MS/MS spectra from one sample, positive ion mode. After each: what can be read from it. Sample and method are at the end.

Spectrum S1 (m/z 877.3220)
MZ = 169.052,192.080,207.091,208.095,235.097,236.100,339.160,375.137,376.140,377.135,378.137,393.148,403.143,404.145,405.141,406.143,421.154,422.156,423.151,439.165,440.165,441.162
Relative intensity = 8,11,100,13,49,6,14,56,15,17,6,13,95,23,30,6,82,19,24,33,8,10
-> Ion formula probably C44H47Cl2N12O4+. Another ion of the same compound would help confirm this. Estimated probability 0.77. Retention time: 4.3 min.
Peaks: 169.052: C8H10ClN2+ | 192.080: C14H10N+ | 207.091: C14H11N2+ | 235.097: C14H11N4+

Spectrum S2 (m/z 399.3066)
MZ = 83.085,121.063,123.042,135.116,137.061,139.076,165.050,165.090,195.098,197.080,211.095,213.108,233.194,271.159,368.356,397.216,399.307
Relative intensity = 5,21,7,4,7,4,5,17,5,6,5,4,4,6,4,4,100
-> Small ions: 135.116 C10H15+, 83.085 C6H11+. No formula scored well. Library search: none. Retention time: 12.1 min.

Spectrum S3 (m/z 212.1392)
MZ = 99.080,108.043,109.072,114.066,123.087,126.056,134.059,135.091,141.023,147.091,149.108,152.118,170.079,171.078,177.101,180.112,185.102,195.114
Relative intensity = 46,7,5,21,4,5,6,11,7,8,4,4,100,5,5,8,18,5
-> Ion formula probably C10H18N3O2+. Some main peaks are unassigned, so the spectrum may be mixed. Retention time: 0.7 min.

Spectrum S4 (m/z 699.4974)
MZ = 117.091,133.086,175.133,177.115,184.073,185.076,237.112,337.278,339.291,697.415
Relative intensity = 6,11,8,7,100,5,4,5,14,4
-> Small ions: 133.086 C6H13O3+, 117.091 C6H13O2+. No formula scored well. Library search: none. Retention time: 8.0 min.

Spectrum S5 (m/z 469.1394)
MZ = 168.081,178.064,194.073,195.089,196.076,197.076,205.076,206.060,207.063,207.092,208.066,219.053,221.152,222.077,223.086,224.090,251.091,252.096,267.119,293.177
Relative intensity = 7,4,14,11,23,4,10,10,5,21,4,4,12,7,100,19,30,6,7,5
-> Ranked ion formulas (unconfirmed): C22H26N2NaO6S+ 0.08. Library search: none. Retention time: 3.7 min.

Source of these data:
Source: Homo sapiens
MS platform: maXis
Run details: material: urine; treatment: flash freeze
Data set: Urine Storage Study 5.16.22
